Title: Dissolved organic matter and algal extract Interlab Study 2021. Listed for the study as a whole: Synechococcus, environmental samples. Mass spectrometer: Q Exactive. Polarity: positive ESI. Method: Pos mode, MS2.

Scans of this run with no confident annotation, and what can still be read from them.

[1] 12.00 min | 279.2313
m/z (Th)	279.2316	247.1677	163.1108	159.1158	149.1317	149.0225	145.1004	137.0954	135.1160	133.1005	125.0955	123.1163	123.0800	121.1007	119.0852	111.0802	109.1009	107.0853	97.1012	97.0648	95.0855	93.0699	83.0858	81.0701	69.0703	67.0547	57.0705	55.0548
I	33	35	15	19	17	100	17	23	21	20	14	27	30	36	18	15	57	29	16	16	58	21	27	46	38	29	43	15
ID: Ion formula probably C18H31O2+.
Fragment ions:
279.2316 = C18H31O2+ (precursor)
125.0955 = C8H13O+
123.1163 = C9H15+
119.0852 = C9H11+
111.0802 = C7H11O+
109.1009 = C8H13+
107.0853 = C8H11+
97.1012 = C7H13+
97.0648 = C6H9O+
95.0855 = C7H11+
93.0699 = C7H9+
83.0858 = C6H11+
81.0701 = C6H9+
69.0703 = C5H9+
67.0547 = C5H7+
57.0705 = C4H9+
55.0548 = C4H7+

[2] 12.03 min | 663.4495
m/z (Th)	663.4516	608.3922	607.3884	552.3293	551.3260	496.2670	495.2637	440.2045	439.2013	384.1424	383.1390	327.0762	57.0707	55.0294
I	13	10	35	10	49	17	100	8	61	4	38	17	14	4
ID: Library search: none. Ranked ion formulas (unconfirmed): C37H64N2O6P+ (67% of fragment height). Precursor loses C4H8 to 607.3884.

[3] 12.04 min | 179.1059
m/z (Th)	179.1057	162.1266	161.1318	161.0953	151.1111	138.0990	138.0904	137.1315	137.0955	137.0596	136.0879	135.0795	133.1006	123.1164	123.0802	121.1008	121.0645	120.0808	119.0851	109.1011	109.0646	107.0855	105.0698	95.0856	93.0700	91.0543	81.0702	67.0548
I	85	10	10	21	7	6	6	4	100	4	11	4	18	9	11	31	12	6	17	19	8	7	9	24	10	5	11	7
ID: C11H15O2+; most likely C11H14O2 as [M+H]+. No structure assigned. Likely class: Organooxygen compounds.
Fragment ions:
179.1057 = C11H15O2+ (precursor)
137.0596 = C8H9O2+ (loss of C3H6)
136.0879 = C9H12O+•
123.1164 = C9H15+ (loss of C2O2)
121.0645 = C8H9O+ (loss of C3H6O)
119.0851 = C9H11+ (loss of C2H4O2)
109.1011 = C8H13+ (loss of C3H2O2)
109.0646 = C7H9O+ (loss of C4H6O)
107.0855 = C8H11+ (loss of C3H4O2)
105.0698 = C8H9+ (loss of C3H6O2)
95.0856 = C7H11+ (loss of C4H4O2)
93.0700 = C7H9+ (loss of C4H6O2)
91.0543 = C7H7+ (loss of C4H8O2)
81.0702 = C6H9+ (loss of C5H6O2)
67.0548 = C5H7+
Chance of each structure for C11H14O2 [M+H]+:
16% 3-acetyl-2,4,4-trimethylcyclohexa-2,5-dien-1-one, CC(=O)C1=C(C)C(=O)C=CC1(C)C
10% 2,6-dimethyl-6-(2-oxopropyl)cyclohexa-2,4-dien-1-one, CC(=O)CC1(C)C=CC=C(C)C1=O
7% 5-acetyl-4,6,6-trimethylcyclohexa-2,4-dien-1-one, CC(=O)C1=C(C)C=CC(=O)C1(C)C
67% other

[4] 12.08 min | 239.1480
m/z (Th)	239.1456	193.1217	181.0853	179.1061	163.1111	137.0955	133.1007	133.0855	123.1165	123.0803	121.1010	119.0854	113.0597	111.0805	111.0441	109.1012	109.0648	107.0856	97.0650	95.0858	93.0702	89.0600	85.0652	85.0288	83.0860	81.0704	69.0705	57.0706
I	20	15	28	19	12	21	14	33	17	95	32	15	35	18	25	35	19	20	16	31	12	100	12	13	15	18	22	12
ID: Tentatively pentaethylene glycol, OCCOCCOCCOCCOCCO (C10H22O6, [M+H]+). A better scan would help confirm this.
Fragment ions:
137.0955 = C9H13O+
123.1165 = C9H15+
119.0854 = C9H11+
113.0597 = C6H9O2+
111.0805 = C7H11O+
111.0441 = C6H7O2+
109.1012 = C8H13+
109.0648 = C7H9O+
107.0856 = C8H11+
97.0650 = C6H9O+
95.0858 = C7H11+
93.0702 = C7H9+
89.0600 = C4H9O2+
85.0652 = C5H9O+
85.0288 = C4H5O2+
83.0860 = C6H11+
81.0704 = C6H9+
69.0705 = C5H9+
57.0706 = C4H9+
Chance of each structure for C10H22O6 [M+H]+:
53% pentaethylene glycol, OCCOCCOCCOCCOCCO
47% other

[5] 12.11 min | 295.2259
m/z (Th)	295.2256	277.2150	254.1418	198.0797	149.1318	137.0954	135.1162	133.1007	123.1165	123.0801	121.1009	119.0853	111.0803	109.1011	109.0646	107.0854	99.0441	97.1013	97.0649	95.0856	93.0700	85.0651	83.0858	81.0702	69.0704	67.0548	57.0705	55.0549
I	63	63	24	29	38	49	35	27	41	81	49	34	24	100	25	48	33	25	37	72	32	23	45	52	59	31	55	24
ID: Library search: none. No confident formula. Precursor loses H2O to 277.2150. Low-mass fragments fit 119.0853 C9H11+, 109.1011 C8H13+, 107.0854 C8H11+, 99.0441 C5H7O2+, 97.1013 C7H13+, 97.0649 C6H9O+, 95.0856 C7H11+, 93.0700 C7H9+, 85.0651 C5H9O+, 83.0858 C6H11+, 81.0702 C6H9+, 69.0704 C5H9+, 67.0548 C5H7+, 57.0705 C4H9+, 55.0549 C4H7+.

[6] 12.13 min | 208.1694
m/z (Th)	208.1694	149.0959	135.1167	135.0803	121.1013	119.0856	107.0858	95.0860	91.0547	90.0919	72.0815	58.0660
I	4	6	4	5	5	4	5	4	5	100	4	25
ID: Ion formula probably C13H22NO+. The call may need more than this one scan.
Fragment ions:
208.1694 = C13H22NO+ (precursor)
149.0959 = C10H13O+ (loss of C3H9N)
135.1167 = C10H15+ (loss of C3H7NO)
135.0803 = C9H11O+ (loss of C4H11N)
119.0856 = C9H11+ (loss of C4H11NO)
107.0858 = C8H11+
95.0860 = C7H11+
91.0547 = C7H7+
90.0919 = C4H12NO+
72.0815 = C4H10N+
58.0660 = C3H8N+

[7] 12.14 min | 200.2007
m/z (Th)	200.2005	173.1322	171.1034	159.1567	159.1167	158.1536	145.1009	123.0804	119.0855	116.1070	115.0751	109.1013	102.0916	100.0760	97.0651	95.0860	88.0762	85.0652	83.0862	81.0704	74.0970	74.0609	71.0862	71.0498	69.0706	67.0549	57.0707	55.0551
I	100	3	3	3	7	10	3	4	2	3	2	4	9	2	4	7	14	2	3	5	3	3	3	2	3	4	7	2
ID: C12H26NO+; most likely C12H25NO as [M+H]+. No structure assigned.
Fragment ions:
200.2005 = C12H26NO+ (precursor)
158.1536 = C9H20NO+ (loss of C3H6)
116.1070 = C6H14NO+ (loss of C6H12)
109.1013 = C8H13+ (loss of C4H13NO)
102.0916 = C5H12NO+ (loss of C7H14)
100.0760 = C5H10NO+
97.0651 = C6H9O+
95.0860 = C7H11+
88.0762 = C4H10NO+
85.0652 = C5H9O+
83.0862 = C6H11+
81.0704 = C6H9+
74.0970 = C4H12N+
74.0609 = C3H8NO+
71.0862 = C5H11+
71.0498 = C4H7O+
69.0706 = C5H9+
67.0549 = C5H7+
57.0707 = C4H9+
55.0551 = C4H7+

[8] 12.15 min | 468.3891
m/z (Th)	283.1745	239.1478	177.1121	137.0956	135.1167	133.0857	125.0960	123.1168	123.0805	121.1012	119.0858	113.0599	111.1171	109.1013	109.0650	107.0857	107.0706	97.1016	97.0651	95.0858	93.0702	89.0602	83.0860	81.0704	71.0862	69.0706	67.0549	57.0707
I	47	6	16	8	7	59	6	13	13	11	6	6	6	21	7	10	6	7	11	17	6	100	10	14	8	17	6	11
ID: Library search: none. No confident formula. Low-mass fragments fit 135.1167 C10H15+, 123.1168 C9H15+, 119.0858 C9H11+, 113.0599 C6H9O2+, 111.1171 C8H15+, 109.1013 C8H13+, 109.0650 C7H9O+, 107.0857 C8H11+, 107.0706 C4H11O3+, 97.1016 C7H13+, 97.0651 C6H9O+, 95.0858 C7H11+, 93.0702 C7H9+, 89.0602 C4H9O2+, 83.0860 C6H11+, 81.0704 C6H9+, 71.0862 C5H11+, 69.0706 C5H9+, 67.0549 C5H7+.

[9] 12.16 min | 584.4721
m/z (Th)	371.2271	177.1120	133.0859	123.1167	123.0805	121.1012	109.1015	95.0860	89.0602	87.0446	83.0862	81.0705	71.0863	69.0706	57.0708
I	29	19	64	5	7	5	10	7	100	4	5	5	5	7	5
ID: Tentatively CCCCCCCCCCCCCCOCCOCCOCCOCCOCCOCCOCCOCCO or a related isomer (C30H62O9, [M+NH4]+). Likely class: Organooxygen compounds.
Fragment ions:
177.1120 = C8H17O4+
123.1167 = C9H15+
109.1015 = C8H13+
95.0860 = C7H11+
89.0602 = C4H9O2+
87.0446 = C4H7O2+
83.0862 = C6H11+
81.0705 = C6H9+
71.0863 = C5H11+
69.0706 = C5H9+
57.0708 = C4H9+
Chance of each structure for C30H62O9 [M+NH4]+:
56% CCCCCCCCCCCCCCOCCOCCOCCOCCOCCOCCOCCOCCO
44% other

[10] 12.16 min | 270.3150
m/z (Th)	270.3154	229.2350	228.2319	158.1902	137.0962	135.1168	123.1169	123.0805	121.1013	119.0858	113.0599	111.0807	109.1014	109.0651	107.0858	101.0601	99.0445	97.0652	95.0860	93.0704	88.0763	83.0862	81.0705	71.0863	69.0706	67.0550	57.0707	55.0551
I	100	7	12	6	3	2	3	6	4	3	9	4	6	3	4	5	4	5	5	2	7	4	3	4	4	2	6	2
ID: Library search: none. No confident formula. Low-mass fragments fit 71.0863 C5H11+, 69.0706 C5H9+, 67.0550 C5H7+.

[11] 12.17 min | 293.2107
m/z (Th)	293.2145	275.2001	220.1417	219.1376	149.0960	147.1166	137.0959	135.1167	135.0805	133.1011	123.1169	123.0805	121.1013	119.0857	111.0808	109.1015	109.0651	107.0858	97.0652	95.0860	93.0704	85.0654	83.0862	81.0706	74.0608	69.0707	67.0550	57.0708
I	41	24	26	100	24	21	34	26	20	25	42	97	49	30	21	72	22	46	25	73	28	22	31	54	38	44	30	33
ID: Ion formula probably C18H29O3+.
Fragment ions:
293.2145 = C18H29O3+ (precursor)
219.1376 = C14H19O2+ (loss of C4H10O)
149.0960 = C10H13O+
147.1166 = C11H15+
137.0959 = C9H13O+
135.1167 = C10H15+
135.0805 = C9H11O+
123.1169 = C9H15+
119.0857 = C9H11+
111.0808 = C7H11O+
109.1015 = C8H13+
109.0651 = C7H9O+
107.0858 = C8H11+
97.0652 = C6H9O+
95.0860 = C7H11+
93.0704 = C7H9+
85.0654 = C5H9O+
83.0862 = C6H11+
81.0706 = C6H9+
69.0707 = C5H9+
67.0550 = C5H7+
57.0708 = C4H9+

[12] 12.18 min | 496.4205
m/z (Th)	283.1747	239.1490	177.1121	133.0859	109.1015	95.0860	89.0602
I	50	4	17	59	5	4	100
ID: Ion formula probably C26H58NO7+.
Fragment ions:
239.1490 = C10H23O6+
109.1015 = C8H13+
95.0860 = C7H11+
Chance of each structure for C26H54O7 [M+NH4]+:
41% 3,6,9,12,15,18-Hexaoxadotriacontan-1-ol, CCCCCCCCCCCCCCOCCOCCOCCOCCOCCOCCO
59% other

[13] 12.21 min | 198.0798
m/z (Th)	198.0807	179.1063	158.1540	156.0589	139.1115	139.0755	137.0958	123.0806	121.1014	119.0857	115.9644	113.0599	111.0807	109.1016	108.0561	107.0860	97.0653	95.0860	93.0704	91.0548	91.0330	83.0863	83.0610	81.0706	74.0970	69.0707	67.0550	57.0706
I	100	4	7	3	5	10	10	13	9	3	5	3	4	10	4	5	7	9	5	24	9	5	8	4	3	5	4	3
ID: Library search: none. No confident formula. Low-mass fragments fit 119.0857 C9H11+, 109.1016 C8H13+, 108.0561 C5H6N3+, 107.0860 C8H11+, 95.0860 C7H11+, 93.0704 C7H9+, 91.0548 C7H7+, 83.0863 C6H11+, 83.0610 C4H7N2+, 81.0706 C6H9+, 74.0970 C4H12N+, 69.0707 C5H9+, 67.0550 C5H7+, 57.0706 C4H9+.

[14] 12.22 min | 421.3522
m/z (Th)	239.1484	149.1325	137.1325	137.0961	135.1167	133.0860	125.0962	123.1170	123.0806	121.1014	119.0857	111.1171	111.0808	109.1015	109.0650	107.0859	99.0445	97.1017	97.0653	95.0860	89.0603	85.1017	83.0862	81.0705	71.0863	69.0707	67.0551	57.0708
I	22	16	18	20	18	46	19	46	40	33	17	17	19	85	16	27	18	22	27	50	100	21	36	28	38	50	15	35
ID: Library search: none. Ranked ion formulas (unconfirmed): C23H49O6+ (91% of fragment height). Top candidate: [M+H]+ of C23H48O6. Under C23H49O6+: assigned ions: 149.1325 C11H17+, 137.1325 C10H17+, 137.0961 C9H13O+, 135.1167 C10H15+, 125.0962 C8H13O+, 123.1170 C9H15+, 119.0857 C9H11+, 111.1171 C8H15+, 111.0808 C7H11O+, 109.1015 C8H13+, 109.0650 C7H9O+, 107.0859 C8H11+, 99.0445 C5H7O2+, 97.1017 C7H13+, 97.0653 C6H9O+, 95.0860 C7H11+, 85.1017 C6H13+, 83.0862 C6H11+, 81.0705 C6H9+, 71.0863 C5H11+, 69.0707 C5H9+, 67.0551 C5H7+, 57.0708 C4H9+.

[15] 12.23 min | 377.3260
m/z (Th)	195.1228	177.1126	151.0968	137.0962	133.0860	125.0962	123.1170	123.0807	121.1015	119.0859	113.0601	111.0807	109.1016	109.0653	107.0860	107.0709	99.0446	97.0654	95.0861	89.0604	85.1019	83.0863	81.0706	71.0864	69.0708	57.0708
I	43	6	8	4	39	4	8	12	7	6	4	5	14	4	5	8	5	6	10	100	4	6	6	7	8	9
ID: Tentatively 2-[2-[2-(2-tridecoxyethoxy)ethoxy]ethoxy]ethanol, CCCCCCCCCCCCCOCCOCCOCCOCCO or a related isomer (C21H44O5, [M+H]+). Likely class: Organooxygen compounds.
Fragment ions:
195.1228 = C8H19O5+
151.0968 = C6H15O4+
137.0962 = C9H13O+
125.0962 = C8H13O+
123.1170 = C9H15+
119.0859 = C9H11+
113.0601 = C6H9O2+
111.0807 = C7H11O+
109.1016 = C8H13+
109.0653 = C7H9O+
107.0860 = C8H11+
107.0709 = C4H11O3+
99.0446 = C5H7O2+
97.0654 = C6H9O+
95.0861 = C7H11+
85.1019 = C6H13+
83.0863 = C6H11+
81.0706 = C6H9+
71.0864 = C5H11+
69.0708 = C5H9+
57.0708 = C4H9+
Chance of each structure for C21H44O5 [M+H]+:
58% 2-[2-[2-(2-tridecoxyethoxy)ethoxy]ethoxy]ethanol, CCCCCCCCCCCCCOCCOCCOCCOCCO
42% other

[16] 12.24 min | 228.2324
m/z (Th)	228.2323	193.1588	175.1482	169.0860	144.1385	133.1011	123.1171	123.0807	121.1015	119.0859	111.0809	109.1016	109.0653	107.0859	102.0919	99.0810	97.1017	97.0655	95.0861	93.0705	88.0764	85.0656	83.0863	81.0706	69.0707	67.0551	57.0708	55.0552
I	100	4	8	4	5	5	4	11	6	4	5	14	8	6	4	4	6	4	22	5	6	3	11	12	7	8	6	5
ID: Ion formula probably C14H30NO+.
Fragment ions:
228.2323 = C14H30NO+ (precursor)
144.1385 = C8H18NO+ (loss of C6H12)
123.1171 = C9H15+
111.0809 = C7H11O+
109.1016 = C8H13+
107.0859 = C8H11+
102.0919 = C5H12NO+
99.0810 = C6H11O+
97.1017 = C7H13+
97.0655 = C6H9O+
95.0861 = C7H11+
93.0705 = C7H9+
88.0764 = C4H10NO+
85.0656 = C5H9O+
83.0863 = C6H11+
81.0706 = C6H9+
69.0707 = C5H9+
67.0551 = C5H7+
57.0708 = C4H9+
55.0552 = C4H7+
Chance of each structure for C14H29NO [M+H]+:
9% Tetradecanamide, CCCCCCCCCCCCCC(N)=O
91% other

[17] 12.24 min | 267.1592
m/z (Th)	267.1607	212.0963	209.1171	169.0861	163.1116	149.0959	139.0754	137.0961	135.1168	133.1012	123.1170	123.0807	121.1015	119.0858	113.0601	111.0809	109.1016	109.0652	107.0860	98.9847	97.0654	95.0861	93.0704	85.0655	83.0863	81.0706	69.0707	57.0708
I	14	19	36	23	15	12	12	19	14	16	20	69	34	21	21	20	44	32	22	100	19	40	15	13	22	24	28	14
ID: Ion formula C15H23O4+; adduct and structure open.
Fragment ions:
267.1607 = C15H23O4+ (precursor)
209.1171 = C12H17O3+ (loss of C3H6O)
169.0861 = C9H13O3+ (loss of C6H10O)
163.1116 = C11H15O+
149.0959 = C10H13O+
139.0754 = C8H11O2+
137.0961 = C9H13O+
135.1168 = C10H15+
123.1170 = C9H15+
119.0858 = C9H11+
113.0601 = C6H9O2+
111.0809 = C7H11O+
109.1016 = C8H13+
109.0652 = C7H9O+
107.0860 = C8H11+
97.0654 = C6H9O+
95.0861 = C7H11+
93.0704 = C7H9+
85.0655 = C5H9O+
83.0863 = C6H11+
81.0706 = C6H9+
69.0707 = C5H9+
57.0708 = C4H9+

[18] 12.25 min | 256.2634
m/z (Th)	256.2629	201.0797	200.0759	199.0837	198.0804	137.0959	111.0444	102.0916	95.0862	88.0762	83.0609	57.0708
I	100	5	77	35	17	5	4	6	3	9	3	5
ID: Ion formula C16H34NO+; adduct and structure open. A better scan would help confirm this.

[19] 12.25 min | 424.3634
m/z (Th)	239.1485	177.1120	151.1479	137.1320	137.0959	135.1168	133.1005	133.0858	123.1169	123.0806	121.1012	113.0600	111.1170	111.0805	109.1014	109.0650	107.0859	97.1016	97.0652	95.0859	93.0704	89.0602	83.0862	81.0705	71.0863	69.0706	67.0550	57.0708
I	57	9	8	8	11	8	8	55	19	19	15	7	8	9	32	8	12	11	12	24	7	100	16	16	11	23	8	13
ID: [M+NH4]+ of C22H46O6; probably Laureth-5, CCCCCCCCCCCCOCCOCCOCCOCCOCCO or a near isomer. Likely class: Organooxygen compounds.
Fragment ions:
151.1479 = C11H19+
137.1320 = C10H17+
137.0959 = C9H13O+
135.1168 = C10H15+
123.1169 = C9H15+
113.0600 = C6H9O2+
111.1170 = C8H15+
111.0805 = C7H11O+
109.1014 = C8H13+
109.0650 = C7H9O+
107.0859 = C8H11+
97.1016 = C7H13+
97.0652 = C6H9O+
95.0859 = C7H11+
93.0704 = C7H9+
83.0862 = C6H11+
81.0705 = C6H9+
71.0863 = C5H11+
69.0706 = C5H9+
67.0550 = C5H7+
57.0708 = C4H9+
Chance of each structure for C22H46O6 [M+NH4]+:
18% Laureth-5, CCCCCCCCCCCCOCCOCCOCCOCCOCCO
8% CCCCCCCCCCC(C)OCCOCCOCCOCCOCCO
5% CCCCCCCCCC(CC)OCCOCCOCCOCCOCCO
69% other
